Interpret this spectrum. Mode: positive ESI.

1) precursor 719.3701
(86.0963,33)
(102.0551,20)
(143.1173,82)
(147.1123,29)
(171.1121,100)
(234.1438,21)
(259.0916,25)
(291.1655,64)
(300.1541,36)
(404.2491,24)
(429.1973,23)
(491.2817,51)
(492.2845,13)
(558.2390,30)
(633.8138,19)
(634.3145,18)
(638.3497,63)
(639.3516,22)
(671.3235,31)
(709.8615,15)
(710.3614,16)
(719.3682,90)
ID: Low-mass fragments fit 147.1123 C6H15N2O2+, 102.0551 C4H8NO2+, 86.0963 C5H12N+. Possible markers: 86.0963 (leucine or isoleucine immonium). Observed at 453 s.

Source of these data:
Species: Homo sapiens
Instrument: 6545 Q-TOF LC/MS
Title: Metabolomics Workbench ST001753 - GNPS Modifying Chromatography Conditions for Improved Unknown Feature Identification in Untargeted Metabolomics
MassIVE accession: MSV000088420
